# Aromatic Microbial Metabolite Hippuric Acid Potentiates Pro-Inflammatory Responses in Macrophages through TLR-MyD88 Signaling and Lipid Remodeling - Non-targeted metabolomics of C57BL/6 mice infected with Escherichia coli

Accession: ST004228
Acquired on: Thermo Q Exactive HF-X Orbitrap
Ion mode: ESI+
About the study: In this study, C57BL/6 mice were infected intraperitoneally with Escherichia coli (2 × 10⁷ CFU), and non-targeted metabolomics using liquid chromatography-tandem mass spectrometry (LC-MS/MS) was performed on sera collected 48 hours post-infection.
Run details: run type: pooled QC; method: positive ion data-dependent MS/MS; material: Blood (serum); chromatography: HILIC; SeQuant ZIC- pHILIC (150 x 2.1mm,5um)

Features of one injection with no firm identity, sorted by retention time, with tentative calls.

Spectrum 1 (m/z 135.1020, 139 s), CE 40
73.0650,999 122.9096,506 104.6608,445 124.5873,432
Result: The ion is C6H15O3+. This scan alone may not settle the call.

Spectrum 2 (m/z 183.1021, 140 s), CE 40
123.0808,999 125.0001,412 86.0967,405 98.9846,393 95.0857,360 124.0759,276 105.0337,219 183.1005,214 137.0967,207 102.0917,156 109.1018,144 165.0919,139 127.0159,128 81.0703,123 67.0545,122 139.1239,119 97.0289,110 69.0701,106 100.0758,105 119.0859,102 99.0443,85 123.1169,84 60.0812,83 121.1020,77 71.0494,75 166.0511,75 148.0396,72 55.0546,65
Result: Neutral losses: H2O to 165.0919, CH2O2 to 137.0967, C2H4O2 to 123.0808, C2H2O3 to 109.1018. By mass alone: 165.0919 C10H13O2+, 137.0967 C9H13O+, 124.0759 C7H10NO+, 123.1169 C9H15+, 123.0808 C8H11O+, 121.1020 C9H13+, 119.0859 C9H11+, 109.1018 C8H13+, 102.0917 C5H12NO+, 99.0443 C5H7O2+, 97.0289 C5H5O2+, 95.0857 C7H11+, 81.0703 C6H9+, 71.0494 C4H7O+, 69.0701 C5H9+, 67.0545 C5H7+, 60.0812 C3H10N+, 55.0546 C4H7+. Formula: undetermined. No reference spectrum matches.

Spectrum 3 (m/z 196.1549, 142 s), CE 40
72.0810,999 89.0598,594 [C4H9O2+] 90.0633,525 125.0071,372 134.0897,235 71.0733,147 133.0865,143 [C6H13O3+ (loss of C2H9NO)] 91.0543,89 [C7H7+] 125.0162,85 73.0292,79 [C3H5O2+] 138.1006,74
Result: Ion formula probably C8H22NO4+. The call may need more than this one scan.

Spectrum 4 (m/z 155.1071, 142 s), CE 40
67.0545,999 [C5H7+ (loss of C4H8O2)] 109.1015,991 [C8H13+ (loss of CH2O2)] 114.0918,659 95.0857,567 [C7H11+ (loss of C2H4O2)] 83.0495,527 [C5H7O+ (loss of C4H8O)] 113.0599,457 [C6H9O2+ (loss of C3H6)] 111.0445,373 [C6H7O2+ (loss of C3H8)] 137.0966,359 [C9H13O+ (loss of H2O)] 81.0702,356 [C6H9+ (loss of C3H6O2)] 155.1055,356 [C9H15O2+ (precursor)] 109.0649,325 [C7H9O+ (loss of C2H6O)] 98.9843,305 99.0443,301 [C5H7O2+ (loss of C4H8)] 55.0547,273 [C4H7+] 127.0758,259 [C7H11O2+ (loss of C2H4)] 69.0702,233 [C5H9+ (loss of C4H6O2)] 95.0494,231 [C6H7O+ (loss of C3H8O)] 97.0649,216 [C6H9O+ (loss of C3H6O)] 85.0762,169 137.0608,160 93.0702,133 [C7H9+ (loss of C2H6O2)] 69.0336,123 [C4H5O+ (loss of C5H10O)] 85.0284,122 [C4H5O2+ (loss of C5H10)] 85.0653,121 [C5H9O+ (loss of C4H6O)] 111.0529,109 137.0436,106 56.0499,89 57.0702,86 [C4H9+ (loss of C5H6O2)]
Result: Likely formula C9H14O2 ([M+H]+, ion C9H15O2+).
Possible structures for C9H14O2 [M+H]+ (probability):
- 5-pent-1-enyloxolan-2-one, CCCC=CC1CCC(=O)O1, p=10%
- something else, p=90%

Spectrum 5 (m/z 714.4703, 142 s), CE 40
473.1930,999 [C24H29N2O8+] 159.0769,952 [C6H11N2O3+] 307.1294,281 [C15H19N2O5+] 141.0663,205 [C6H9N2O2+] 72.0447,193 [C3H6NO+] 529.2552,129 [C28H37N2O8+] 107.0496,119 [C7H7O+ hydroxybenzyl] 163.1123,87 [C11H15O+] 219.1749,78 [C15H23O+] 363.1925,55 [C19H27N2O5+] 149.0602,55 [C9H9O2+] 455.1821,23
Result: Likely Antioxidant 697, CC(C)(C)c1cc(CCC(=O)OCCNC(=O)C(=O)NCCOC(=O)CCc2cc(C(C)(C)C)c(O)c(C(C)(C)C)c2)cc(C(C)(C)C)c1O (C40H60N2O8, [M+NH4]+).
Possible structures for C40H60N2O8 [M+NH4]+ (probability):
- Antioxidant 697, CC(C)(C)c1cc(CCC(=O)OCCNC(=O)C(=O)NCCOC(=O)CCc2cc(C(C)(C)C)c(O)c(C(C)(C)C)c2)cc(C(C)(C)C)c1O, p=87%
- something else, p=13%

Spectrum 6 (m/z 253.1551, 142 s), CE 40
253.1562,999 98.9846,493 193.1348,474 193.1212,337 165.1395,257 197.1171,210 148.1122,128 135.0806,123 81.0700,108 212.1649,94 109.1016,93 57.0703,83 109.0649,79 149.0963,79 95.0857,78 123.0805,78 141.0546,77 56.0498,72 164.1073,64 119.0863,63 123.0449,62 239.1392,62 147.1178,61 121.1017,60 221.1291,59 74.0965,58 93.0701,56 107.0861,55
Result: Neutral losses: CH4O to 221.1291, C2H4O2 to 193.1348. By mass alone: 165.1395 C10H17N2+, 164.1073 C10H14NO+, 149.0963 C10H13O+, 148.1122 C10H14N+, 147.1178 C11H15+, 135.0806 C9H11O+, 123.0805 C8H11O+, 123.0449 C7H7O2+, 121.1017 C9H13+, 119.0863 C9H11+, 109.1016 C8H13+, 109.0649 C7H9O+, 107.0861 C8H11+, 95.0857 C7H11+, 93.0701 C7H9+, 81.0700 C6H9+, 74.0965 C4H12N+, 57.0703 C4H9+, 56.0498 C3H6N+. Formula: undetermined. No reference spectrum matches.

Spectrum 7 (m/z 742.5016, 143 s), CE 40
473.1932,999 [C24H29N2O8+] 159.0769,597 [C6H11N2O3+] 742.5018,517 [C42H68N3O8+ (precursor)] 307.1296,220 [C15H19N2O5+] 529.2565,213 [C28H37N2O8+] 141.0663,120 [C6H9N2O2+] 184.0737,119 [C9H12O4+•] 72.0447,96 [C3H6NO+] 107.0498,72 [C7H7O+] 585.3174,38 163.1128,34 363.1918,30 325.1407,27 219.1743,26 304.2374,23 86.0967,20
Result: Ion formula probably C42H68N3O8+.

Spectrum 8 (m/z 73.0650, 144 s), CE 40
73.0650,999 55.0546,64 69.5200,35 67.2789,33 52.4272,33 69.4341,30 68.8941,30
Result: The ion is C4H9O+. May be an in-source fragment.

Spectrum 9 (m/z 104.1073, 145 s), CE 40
104.1073,999 [C5H14NO+ (precursor)] 60.0811,190 [C3H10N+ protonated trimethylamine] 77.7730,17 78.6280,17 76.9488,16
Result: Likely Choline, C[N+](C)(C)CCO (C5H14NO, [M]+). This scan alone may not settle the call. The spectrum may be mixed.
Possible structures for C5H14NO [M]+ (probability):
- Choline, C[N+](C)(C)CCO, p=87%
- something else, p=13%

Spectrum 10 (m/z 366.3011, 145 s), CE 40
85.0285,999 [C4H5O2+] 194.1353,712 197.0612,705 101.0603,667 [C5H9O2+]
Result: Ion formula probably C22H40NO3+.

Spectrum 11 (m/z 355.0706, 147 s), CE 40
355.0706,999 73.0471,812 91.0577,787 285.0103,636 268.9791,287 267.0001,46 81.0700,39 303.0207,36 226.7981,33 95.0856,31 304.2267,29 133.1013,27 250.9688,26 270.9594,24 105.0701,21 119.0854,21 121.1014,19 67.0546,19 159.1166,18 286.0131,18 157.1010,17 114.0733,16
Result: Likely siloxane background ion.

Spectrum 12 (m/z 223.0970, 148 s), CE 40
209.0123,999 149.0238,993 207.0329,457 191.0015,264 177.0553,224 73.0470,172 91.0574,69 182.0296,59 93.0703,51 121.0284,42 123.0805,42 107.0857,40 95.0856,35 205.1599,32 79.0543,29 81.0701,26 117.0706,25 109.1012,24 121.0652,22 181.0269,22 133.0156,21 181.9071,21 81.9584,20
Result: The ion is C12H15O4+. The spectrum may be mixed.

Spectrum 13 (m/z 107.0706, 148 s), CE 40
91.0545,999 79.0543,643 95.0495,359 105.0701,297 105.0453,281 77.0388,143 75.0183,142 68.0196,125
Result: Ion formula probably C4H11O3+. The call may need more than this one scan. The spectrum may be mixed.

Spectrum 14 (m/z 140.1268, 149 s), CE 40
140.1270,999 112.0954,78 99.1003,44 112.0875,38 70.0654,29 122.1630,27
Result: The ion is C8H15N2+. What was isolated is the M+1 isotope of that ion.

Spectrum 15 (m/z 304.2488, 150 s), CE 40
111.1172,999 [C8H15+] 91.0545,627 [C7H7+] 69.0702,607 [C5H9+] 199.1698,233 [C12H23O2+] 102.0917,215 67.0546,194 [C5H7+] 131.0858,179 [C10H11+] 105.0702,166 [C8H9+] 81.0702,165 [C6H9+] 106.0737,148 288.0023,136 95.0860,129 [C7H11+] 286.2249,128 55.0546,116 [C4H7+] 93.0702,115 [C7H9+] 132.0891,113 107.0860,102 [C8H11+] 146.1050,102 123.1172,89 [C9H15+] 212.2377,87 [C14H30N+ (loss of C2H4O4)] 118.0737,85 58.0655,81 271.9695,80 71.0493,76 [C4H7O+] 117.0704,75 [C9H9+] 201.1282,71 135.0804,69 [C9H11O+] 94.0735,69
Result: Ion formula probably C16H34NO4+. The call may need more than this one scan.

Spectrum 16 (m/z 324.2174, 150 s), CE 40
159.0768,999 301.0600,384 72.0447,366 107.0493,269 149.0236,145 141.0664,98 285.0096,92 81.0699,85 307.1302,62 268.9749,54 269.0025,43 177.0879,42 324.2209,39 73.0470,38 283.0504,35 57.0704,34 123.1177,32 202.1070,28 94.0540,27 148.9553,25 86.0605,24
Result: By mass alone: 107.0493 C7H7O+, 81.0699 C6H9+, 72.0447 C3H6NO+. Formula: undetermined. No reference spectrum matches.

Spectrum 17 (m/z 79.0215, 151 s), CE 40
79.0214,999 [C2H7OS+ (precursor)] 63.9981,561 61.0110,188 [C2H5S+ (loss of H2O)] 62.0189,48 62.9902,21 61.4385,13 67.2559,12
Result: [M+H]+ of C2H6OS; probably Dimethyl sulfoxide, C[S+](C)[O-] or a near isomer.
Possible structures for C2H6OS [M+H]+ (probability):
- Dimethyl sulfoxide, C[S+](C)[O-], p=45%
- something else, p=55%

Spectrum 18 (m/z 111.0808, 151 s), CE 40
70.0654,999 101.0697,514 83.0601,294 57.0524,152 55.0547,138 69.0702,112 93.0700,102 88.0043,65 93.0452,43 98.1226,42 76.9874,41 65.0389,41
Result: By mass alone: 93.0700 C7H9+, 83.0601 C4H7N2+, 70.0654 C4H8N+, 69.0702 C5H9+, 55.0547 C4H7+. Formula: undetermined. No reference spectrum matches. The spectrum may be mixed.

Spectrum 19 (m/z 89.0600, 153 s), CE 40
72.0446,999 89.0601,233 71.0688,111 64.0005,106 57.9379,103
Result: Ion formula probably C4H9O2+. May be an in-source fragment.
